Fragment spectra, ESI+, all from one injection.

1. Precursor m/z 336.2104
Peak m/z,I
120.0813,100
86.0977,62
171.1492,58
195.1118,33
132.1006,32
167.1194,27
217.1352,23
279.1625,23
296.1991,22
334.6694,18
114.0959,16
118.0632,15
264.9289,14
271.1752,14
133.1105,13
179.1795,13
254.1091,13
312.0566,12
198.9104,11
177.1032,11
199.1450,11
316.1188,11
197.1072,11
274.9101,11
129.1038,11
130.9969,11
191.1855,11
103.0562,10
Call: Tentative composition C18H30N3OS+. tR 3.1 min.

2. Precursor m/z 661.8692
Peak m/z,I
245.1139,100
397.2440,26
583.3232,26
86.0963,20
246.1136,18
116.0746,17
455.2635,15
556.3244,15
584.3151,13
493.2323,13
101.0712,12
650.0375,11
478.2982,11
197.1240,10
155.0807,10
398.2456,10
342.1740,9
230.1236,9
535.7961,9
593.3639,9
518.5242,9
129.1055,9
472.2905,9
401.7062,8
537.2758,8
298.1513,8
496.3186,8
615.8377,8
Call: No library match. Formula: undetermined. Fragments with one fitting formula: 101.0712 C4H9N2O+, 86.0963 C5H12N+. Commonly read as 86.0963 (leucine or isoleucine immonium), though other structures fit. tR 3.2 min.

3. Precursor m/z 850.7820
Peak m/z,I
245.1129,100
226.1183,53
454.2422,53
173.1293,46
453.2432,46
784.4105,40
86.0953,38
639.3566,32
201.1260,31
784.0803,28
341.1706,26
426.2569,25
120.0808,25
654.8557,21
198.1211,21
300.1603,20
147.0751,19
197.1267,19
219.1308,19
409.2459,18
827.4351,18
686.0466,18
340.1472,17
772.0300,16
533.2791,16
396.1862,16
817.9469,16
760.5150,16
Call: Tentative composition C53H104NO6+. This scan alone may not settle the call. Much of the strong signal is not assigned to this ion. tR 3.5 min.

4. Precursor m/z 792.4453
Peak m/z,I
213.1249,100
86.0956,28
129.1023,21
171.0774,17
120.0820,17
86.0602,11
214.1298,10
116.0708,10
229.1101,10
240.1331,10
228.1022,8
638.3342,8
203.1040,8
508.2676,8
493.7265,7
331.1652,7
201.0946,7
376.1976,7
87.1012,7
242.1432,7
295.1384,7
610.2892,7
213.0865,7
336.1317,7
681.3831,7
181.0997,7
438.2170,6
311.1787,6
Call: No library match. Formula: undetermined. Fragments with one fitting formula: 116.0708 C5H10NO2+, 86.0956 C5H12N+, 86.0602 C4H8NO+. Commonly read as 86.0956 (leucine or isoleucine immonium), though other structures fit. tR 3.2 min.

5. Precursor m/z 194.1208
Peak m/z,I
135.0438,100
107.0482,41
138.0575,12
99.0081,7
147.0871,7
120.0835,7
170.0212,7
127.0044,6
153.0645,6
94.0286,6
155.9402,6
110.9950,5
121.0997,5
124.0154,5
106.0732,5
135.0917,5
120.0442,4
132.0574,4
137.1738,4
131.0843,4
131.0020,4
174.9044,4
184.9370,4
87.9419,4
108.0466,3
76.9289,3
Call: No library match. Formula: undetermined. Precursor loses C4H8 to 138.0575. tR 3.9 min.

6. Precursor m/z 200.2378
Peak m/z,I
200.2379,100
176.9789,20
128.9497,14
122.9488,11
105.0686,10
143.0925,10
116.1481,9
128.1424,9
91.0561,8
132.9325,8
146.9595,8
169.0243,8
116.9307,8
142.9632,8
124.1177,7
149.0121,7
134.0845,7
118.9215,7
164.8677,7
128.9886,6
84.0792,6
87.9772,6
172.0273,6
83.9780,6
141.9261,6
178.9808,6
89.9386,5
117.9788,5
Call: Tentative composition C13H30N+. tR 3.8 min.

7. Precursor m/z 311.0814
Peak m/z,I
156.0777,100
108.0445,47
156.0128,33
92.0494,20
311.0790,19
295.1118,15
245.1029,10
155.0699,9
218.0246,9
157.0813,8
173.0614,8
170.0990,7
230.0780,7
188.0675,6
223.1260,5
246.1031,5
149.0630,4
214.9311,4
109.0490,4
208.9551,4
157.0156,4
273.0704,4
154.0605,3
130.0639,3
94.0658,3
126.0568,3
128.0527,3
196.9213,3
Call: Likely Sulfadimethoxine, COc1cc(NS(=O)(=O)c2ccc(N)cc2)nc(OC)n1 (C12H14N4O4S, [M+H]+). Class: Benzene and substituted derivatives. (p = 0.76). tR 3.3 min.
Peak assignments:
- 92.0494 = C6H6N+
- 108.0445 = C6H6NO+
- 155.0699 = C8H11O3+
- 188.0675 = C6H10N3O4+
- 245.1029 = C12H13N4O2+
- 311.0790 = C12H15N4O4S+ (precursor)
Candidates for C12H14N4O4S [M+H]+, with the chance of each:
- Sulfadimethoxine, COc1cc(NS(=O)(=O)c2ccc(N)cc2)nc(OC)n1: 76%
- sulphamoprine, COc1cc(OC)nc(NS(=O)(=O)c2ccc(N)cc2)n1: 9%
- Sulfadoxine, COc1ncnc(NS(=O)(=O)c2ccc(N)cc2)c1OC: 5%
- something else: 10%

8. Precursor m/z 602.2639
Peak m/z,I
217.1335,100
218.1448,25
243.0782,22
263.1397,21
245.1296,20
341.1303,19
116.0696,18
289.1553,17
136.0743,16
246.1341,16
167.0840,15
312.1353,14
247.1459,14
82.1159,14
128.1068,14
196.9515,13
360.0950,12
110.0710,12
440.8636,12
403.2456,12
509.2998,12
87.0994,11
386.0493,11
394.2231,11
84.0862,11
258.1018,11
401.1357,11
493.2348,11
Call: Ion C29H40N5O7S+, likely [M+H]+ of C29H39N5O7S; structure open. This scan alone may not settle the call. (p = 0.88). tR 3.2 min.
Peak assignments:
- 110.0710 = C5H8N3+
- 128.1068 = C7H14NO+
- 136.0743 = C6H8N4+•
- 167.0840 = C5H15N2O2S+
- 217.1335 = C13H17N2O+
- 245.1296 = C14H17N2O2+
- 263.1397 = C14H19N2O3+
- 289.1553 = C16H21N2O3+
- 509.2998 = C28H39N5O4+•
Candidates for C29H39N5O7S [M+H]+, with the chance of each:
- CSCCC(NC(=O)C1CCC(=O)N1)C(=O)N1CCCC1C(=O)NC(Cc1ccccc1)C(=O)N1CCCC1C(=O)O (in silico): 18%
- something else: 82%

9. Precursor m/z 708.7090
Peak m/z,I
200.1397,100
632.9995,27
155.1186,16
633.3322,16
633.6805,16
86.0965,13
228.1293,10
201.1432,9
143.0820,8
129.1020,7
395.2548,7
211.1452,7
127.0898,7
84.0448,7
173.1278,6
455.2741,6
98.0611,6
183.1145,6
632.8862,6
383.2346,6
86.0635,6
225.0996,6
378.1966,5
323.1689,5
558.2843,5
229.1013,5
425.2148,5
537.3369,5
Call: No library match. Formula: undetermined. Fragments with one fitting formula: 155.1186 C8H15N2O+, 86.0965 C5H12N+, 84.0448 C4H6NO+. tR 3.5 min.

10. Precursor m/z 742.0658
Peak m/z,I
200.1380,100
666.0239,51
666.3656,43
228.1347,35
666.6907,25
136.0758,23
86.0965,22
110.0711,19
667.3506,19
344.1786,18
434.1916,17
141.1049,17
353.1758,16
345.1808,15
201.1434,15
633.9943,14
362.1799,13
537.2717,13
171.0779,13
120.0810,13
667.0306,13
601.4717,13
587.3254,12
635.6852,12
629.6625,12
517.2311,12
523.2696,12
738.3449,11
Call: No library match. Formula: undetermined. Precursor loses C2H5NO2 to 667.0306. Fragments with one fitting formula: 136.0758 C8H10NO+, 120.0810 C8H10N+, 110.0711 C5H8N3+, 86.0965 C5H12N+. Commonly read as 136.0758 (tyrosine immonium), 110.0711 (histidine immonium), 86.0965 (leucine or isoleucine immonium), though other structures fit. tR 3.7 min.

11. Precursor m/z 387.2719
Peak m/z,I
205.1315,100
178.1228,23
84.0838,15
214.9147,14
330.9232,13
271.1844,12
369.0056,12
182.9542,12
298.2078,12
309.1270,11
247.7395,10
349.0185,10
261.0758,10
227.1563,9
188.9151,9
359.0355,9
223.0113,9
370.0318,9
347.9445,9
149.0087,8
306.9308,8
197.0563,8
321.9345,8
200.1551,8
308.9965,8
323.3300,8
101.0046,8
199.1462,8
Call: The ion is C20H36N4NaO2+. This scan alone may not settle the call. (p = 0.91). tR 3.4 min.
Peak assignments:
- 178.1228 = C11H16NO+
- 205.1315 = C10H18N2NaO+

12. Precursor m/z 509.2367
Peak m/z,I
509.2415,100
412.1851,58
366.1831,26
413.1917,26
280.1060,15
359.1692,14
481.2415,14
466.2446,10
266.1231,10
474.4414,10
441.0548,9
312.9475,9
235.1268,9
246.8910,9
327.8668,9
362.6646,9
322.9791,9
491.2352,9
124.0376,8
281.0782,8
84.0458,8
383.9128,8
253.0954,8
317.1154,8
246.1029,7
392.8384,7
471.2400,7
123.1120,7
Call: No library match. Formula: undetermined. Precursor loses CO to 481.2415. tR 3.3 min.

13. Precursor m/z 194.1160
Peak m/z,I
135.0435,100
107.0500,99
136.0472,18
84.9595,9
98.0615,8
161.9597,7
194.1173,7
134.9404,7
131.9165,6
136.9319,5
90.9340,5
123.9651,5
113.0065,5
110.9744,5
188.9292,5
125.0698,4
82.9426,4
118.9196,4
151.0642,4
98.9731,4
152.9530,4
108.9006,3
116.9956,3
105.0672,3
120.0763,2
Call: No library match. Formula: undetermined. Precursor loses C3H9N to 135.0435. tR 4.2 min.

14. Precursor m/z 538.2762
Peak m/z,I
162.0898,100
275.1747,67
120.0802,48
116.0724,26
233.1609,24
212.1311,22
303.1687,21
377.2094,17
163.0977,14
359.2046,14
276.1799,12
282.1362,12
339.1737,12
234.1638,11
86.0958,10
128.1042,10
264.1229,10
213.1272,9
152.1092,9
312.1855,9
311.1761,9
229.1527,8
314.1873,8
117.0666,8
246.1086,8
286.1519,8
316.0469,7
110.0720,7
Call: Ion C26H40N3O9+, likely [M+H]+ of C26H39N3O9; structure open. (p = 0.80). tR 3.2 min.
Peak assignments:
- 86.0958 = C5H12N+
- 110.0720 = C5H8N3+
- 117.0666 = C4H9N2O2+
- 120.0802 = C8H10N+
- 212.1311 = C14H16N2+•
- 213.1272 = C15H17O+
- 246.1086 = C9H16N3O5+
- 264.1229 = C14H18NO4+
- 275.1747 = C16H23N2O2+
- 282.1362 = C17H18N2O2+•
- 303.1687 = C17H23N2O3+
- 311.1761 = C19H23N2O2+
- 314.1873 = C18H24N3O2+
Candidates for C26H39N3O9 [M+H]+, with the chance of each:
- CC(C)CC(NC(=O)C(Cc1ccccc1)NCC(=O)C(O)C(O)C(O)CO)C(=O)N1CCCC1C(=O)O (in silico): 12%
- CC(C)CC(NC(=O)C(Cc1ccccc1)NC1OC(CO)C(O)C(O)C1O)C(=O)N1CCCC1C(=O)O (in silico): 3%
- something else: 85%

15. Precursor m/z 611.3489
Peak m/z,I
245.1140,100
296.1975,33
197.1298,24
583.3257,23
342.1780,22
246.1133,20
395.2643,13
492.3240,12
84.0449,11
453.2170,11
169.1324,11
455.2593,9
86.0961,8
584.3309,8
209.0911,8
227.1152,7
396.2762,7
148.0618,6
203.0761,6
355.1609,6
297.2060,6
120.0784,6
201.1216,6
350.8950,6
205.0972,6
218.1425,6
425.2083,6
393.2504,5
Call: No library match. Formula: undetermined. Fragments with one fitting formula: 86.0961 C5H12N+, 84.0449 C4H6NO+. tR 3.2 min.

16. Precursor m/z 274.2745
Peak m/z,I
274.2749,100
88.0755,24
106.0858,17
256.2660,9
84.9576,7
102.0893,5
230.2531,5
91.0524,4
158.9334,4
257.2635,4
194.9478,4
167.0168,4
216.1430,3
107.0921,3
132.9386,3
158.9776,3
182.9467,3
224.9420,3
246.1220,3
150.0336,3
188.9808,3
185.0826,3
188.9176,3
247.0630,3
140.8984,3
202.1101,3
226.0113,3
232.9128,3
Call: The ion is C16H36NO2+. tR 4.3 min.

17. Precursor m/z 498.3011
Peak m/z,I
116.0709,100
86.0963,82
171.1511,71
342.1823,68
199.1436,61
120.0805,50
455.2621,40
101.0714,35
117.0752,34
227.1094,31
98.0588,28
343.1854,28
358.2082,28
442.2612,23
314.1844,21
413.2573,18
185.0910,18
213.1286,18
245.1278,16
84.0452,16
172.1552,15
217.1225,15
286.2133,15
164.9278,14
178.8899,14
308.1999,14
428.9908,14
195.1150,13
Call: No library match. Formula: undetermined. Fragments with one fitting formula: 120.0805 C8H10N+, 116.0709 C5H10NO2+, 101.0714 C4H9N2O+, 86.0963 C5H12N+, 84.0452 C4H6NO+. Commonly read as 120.0805 (phenylalanine immonium), 86.0963 (leucine or isoleucine immonium), 84.0452 (glutamate or glutamine fragment), though other structures fit. tR 3.2 min.

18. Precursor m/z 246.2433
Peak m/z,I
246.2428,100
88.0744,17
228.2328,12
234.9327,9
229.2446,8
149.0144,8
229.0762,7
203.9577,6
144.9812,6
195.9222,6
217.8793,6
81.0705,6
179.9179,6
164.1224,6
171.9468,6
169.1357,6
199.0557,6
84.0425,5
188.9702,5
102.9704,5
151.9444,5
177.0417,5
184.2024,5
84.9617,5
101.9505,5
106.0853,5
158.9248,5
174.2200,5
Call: Tentative composition C14H32NO2+. tR 3.6 min.

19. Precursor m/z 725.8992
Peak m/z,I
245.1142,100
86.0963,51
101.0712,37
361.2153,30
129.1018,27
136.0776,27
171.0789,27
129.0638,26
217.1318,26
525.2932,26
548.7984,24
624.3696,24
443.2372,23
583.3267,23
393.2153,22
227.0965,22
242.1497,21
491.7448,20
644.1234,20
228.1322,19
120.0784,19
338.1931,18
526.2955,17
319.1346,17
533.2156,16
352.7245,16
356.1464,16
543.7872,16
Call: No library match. Formula: undetermined. Fragments with one fitting formula: 101.0712 C4H9N2O+, 86.0963 C5H12N+. Commonly read as 86.0963 (leucine or isoleucine immonium), though other structures fit. tR 3.2 min.

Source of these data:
Organism: Parabacteroides
Mass spectrometer: maXis
Medium: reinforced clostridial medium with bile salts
Time: 72 h anaerobic incubation
Strain: Parabacteroides sp. 31_2
Method: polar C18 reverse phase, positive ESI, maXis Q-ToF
Material: bacterial culture
Extract: methanol
Project: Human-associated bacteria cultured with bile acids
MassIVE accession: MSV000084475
